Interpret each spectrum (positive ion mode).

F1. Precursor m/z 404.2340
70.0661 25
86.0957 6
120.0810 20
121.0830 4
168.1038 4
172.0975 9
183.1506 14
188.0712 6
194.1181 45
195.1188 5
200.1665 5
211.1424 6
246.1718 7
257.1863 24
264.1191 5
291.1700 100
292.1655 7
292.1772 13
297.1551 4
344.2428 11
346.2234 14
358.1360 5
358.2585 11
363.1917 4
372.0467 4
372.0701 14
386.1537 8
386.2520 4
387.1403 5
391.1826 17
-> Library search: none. No confident formula. Fragments with one fitting formula: 172.0975 C8H14NO3+, 120.0810 C8H10N+. Commonly read as 120.0810 (phenylalanine immonium), though other structures fit. Elutes at 3.9 min.

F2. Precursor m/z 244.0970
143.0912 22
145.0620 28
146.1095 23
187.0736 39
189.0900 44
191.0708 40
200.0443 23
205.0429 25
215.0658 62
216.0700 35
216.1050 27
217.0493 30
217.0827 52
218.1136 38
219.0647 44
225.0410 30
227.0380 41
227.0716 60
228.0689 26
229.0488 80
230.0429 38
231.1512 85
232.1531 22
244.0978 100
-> Best ion formula, uncertain: C14H14NO3+. A better scan would help confirm this. Elutes at 4.0 min.

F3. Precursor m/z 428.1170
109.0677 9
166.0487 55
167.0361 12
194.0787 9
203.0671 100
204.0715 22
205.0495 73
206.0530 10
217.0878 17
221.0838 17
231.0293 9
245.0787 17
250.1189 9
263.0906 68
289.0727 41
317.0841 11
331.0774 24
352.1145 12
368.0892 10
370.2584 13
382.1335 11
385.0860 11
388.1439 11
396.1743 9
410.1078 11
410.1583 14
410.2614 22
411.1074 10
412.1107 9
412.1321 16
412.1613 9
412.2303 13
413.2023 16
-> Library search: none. Candidate ion formulas, none certain: C14H26N3O8S2+ (score 0.12, explains 73%). Losses from the precursor: H2O to 410.1078. Elutes at 3.9 min.

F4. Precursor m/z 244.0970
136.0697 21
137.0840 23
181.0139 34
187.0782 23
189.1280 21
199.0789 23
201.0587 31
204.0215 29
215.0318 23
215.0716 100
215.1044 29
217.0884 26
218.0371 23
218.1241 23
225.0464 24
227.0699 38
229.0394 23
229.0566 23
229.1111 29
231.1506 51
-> Best ion formula, uncertain: C14H14NO3+. Elutes at 4.0 min.

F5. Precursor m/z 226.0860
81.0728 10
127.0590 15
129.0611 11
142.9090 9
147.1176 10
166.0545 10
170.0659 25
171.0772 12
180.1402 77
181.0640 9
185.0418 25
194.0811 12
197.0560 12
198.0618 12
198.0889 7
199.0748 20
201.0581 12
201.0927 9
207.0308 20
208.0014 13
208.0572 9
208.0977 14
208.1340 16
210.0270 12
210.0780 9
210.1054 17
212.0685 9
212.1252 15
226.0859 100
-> Best ion formula, uncertain: C14H12NO2+. Another ion of the same compound would help confirm this. Elutes at 4.0 min.

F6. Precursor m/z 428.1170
91.0524 9
150.0554 40 C8H8NO2+
163.0259 8
163.0424 10 C6H11O3S+
166.0497 42 C8H8NO3+
167.0335 16 C8H7O4+
175.0751 14 C11H11O2+
181.0478 17
203.0700 100 C12H11O3+
204.0764 12
205.0484 98
205.0729 10
206.0536 20
219.0597 14
221.0806 36 C12H13O4+
227.0726 13 C17H9N+•
245.0771 22
263.0916 74 C14H15O5+
284.0699 8 C19H10NO2+
289.0708 49 C15H13O6+
314.1081 8
327.1023 9 C22H15O3+
331.0783 56 C21H15O2S+ loss of CH7NO4
335.2679 11
341.0511 8
382.1294 9 C21H20NO6+ loss of CH2S
384.1460 27 C21H22NO6+ loss of CS
387.1426 14
389.0876 9
410.1283 14
411.0752 10
412.1254 15
412.1485 11
412.2688 8
413.1169 12
413.2034 8
-> Best ion formula, uncertain: C22H22NO6S+. Elutes at 3.9 min.
Structure candidates for C22H21NO6S [M+H]+, most likely first: 0.29 Cc1ccc(S(=O)(=O)NC(C)C(=O)Oc2ccc3c4c(c(=O)oc3c2)CCC4)cc1; 0.13 Cc1ccc(S(=O)(=O)NCCC(=O)Oc2ccc3c4c(c(=O)oc3c2)CCC4)cc1; 0.58 other

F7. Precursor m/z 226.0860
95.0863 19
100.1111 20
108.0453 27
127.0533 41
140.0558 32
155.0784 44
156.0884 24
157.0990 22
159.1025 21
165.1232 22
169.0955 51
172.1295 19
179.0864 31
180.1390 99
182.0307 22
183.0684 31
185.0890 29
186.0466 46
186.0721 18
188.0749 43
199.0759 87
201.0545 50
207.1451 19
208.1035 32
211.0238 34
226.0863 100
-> Best ion formula, uncertain: C14H12NO2+. Another ion of the same compound would help confirm this. Elutes at 4.0 min.

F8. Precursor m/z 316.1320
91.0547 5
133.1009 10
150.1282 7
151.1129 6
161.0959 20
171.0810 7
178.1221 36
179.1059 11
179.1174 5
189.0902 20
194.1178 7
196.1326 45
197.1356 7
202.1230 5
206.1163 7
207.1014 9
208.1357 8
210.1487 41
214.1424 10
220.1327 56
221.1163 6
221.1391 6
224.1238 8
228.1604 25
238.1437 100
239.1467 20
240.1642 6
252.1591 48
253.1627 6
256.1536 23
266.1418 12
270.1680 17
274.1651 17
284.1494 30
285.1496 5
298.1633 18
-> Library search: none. Candidate ion formulas, none certain: C14H23NO5P+ (score 0.42, explains 52%). Fragments with one fitting formula: 150.1282 C10H16N+, 133.1009 C10H13+, 91.0547 C7H7+. Elutes at 3.9 min.

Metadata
Species: Lecanicillium psalliotae
Mass spectrometer: Xevo TQ MS
Medium: brown rice
Strain: H35
Data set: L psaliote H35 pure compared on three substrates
